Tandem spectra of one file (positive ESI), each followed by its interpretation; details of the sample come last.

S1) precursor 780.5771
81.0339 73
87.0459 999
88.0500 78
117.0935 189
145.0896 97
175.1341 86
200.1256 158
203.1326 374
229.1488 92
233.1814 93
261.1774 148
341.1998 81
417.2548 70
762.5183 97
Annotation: Small ions: 87.0459 C4H7O2+. Observed at 10.2 min.

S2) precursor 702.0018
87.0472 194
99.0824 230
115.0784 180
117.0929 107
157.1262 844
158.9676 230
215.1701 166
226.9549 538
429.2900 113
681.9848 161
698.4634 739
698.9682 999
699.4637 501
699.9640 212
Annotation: Small ions: 117.0929 C6H13O2+, 99.0824 C6H11O+. Observed at 10.2 min.

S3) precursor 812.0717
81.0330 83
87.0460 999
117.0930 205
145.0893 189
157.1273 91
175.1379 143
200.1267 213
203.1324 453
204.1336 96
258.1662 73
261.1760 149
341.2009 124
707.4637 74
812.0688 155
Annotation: Small ions: 117.0930 C6H13O2+, 87.0460 C4H7O2+. Observed at 10.3 min.

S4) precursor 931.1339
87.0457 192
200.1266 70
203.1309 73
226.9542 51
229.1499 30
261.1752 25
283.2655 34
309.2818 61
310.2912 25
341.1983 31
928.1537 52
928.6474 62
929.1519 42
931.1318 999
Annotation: Small ions: 87.0457 C4H7O2+. Observed at 11.1 min.

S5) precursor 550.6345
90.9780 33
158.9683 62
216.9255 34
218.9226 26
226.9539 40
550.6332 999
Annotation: Likely inorganic or metal-containing ion. Confidence 0.80. Observed at 11.3 min.

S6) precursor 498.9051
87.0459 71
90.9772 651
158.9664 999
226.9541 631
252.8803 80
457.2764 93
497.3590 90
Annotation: Reads as salt cluster ion (C7H3O10F6Na6+). Confidence 0.96. Observed at 11.5 min.

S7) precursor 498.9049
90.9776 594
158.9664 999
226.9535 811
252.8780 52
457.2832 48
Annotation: Reads as salt cluster ion (C7H3O10F6Na6+). Confidence 0.96. Observed at 11.6 min.

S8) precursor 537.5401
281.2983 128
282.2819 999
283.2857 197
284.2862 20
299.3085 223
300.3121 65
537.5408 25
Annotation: [M+H]+ of C34H68N2O2; a weak lead is N-[2-(hexadecanoylamino)ethyl]hexadecanamide, CCCCCCCCCCCCCCCC(=O)NCCNC(=O)CCCCCCCCCCCCCCC or something close to it. Confidence 0.68. Observed at 11.7 min.
Chance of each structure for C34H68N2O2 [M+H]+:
  N-[2-(hexadecanoylamino)ethyl]hexadecanamide, CCCCCCCCCCCCCCCC(=O)NCCNC(=O)CCCCCCCCCCCCCCC: 0.68
  none of these: 0.32
Peak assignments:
  m/z 281.2983 C18H37N2+
  m/z 282.2819 C18H36NO+
  m/z 299.3085 C18H39N2O+
  m/z 537.5408 precursor

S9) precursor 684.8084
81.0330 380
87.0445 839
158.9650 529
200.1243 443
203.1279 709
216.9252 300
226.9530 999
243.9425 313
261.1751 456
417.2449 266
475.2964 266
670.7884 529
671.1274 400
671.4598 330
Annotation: Likely inorganic or metal-containing ion. A better scan would help confirm this. Confidence 0.78. Observed at 11.7 min.

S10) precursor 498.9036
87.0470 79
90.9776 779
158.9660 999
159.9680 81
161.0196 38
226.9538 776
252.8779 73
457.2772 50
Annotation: Reads as salt cluster ion (C7H3O10F6Na6+). Confidence 0.96. Observed at 11.8 min.

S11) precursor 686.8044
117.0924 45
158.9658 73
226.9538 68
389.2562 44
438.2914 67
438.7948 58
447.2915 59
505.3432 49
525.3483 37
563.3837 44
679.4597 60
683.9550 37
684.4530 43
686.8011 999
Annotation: Likely inorganic or metal-containing ion. A better scan would help confirm this. Confidence 0.73. Observed at 11.9 min.

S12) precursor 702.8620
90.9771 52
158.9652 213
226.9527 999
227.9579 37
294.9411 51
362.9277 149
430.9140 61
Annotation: Reads as salt cluster ion (C7H14O21P2Na9+). Confidence 0.82. Observed at 12.2 min.

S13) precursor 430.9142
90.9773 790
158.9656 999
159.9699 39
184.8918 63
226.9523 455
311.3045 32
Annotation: Likely inorganic or metal-containing ion. Confidence 0.80. Observed at 12.2 min.

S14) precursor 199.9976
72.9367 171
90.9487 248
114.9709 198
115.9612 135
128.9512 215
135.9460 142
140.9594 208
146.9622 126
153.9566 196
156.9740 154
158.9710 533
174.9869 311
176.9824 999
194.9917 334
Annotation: Likely inorganic or metal-containing ion. Confidence 0.80. Observed at 12.4 min.

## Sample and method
Sample origin: Mus musculus
Mass spectrometer: maXis
Preparation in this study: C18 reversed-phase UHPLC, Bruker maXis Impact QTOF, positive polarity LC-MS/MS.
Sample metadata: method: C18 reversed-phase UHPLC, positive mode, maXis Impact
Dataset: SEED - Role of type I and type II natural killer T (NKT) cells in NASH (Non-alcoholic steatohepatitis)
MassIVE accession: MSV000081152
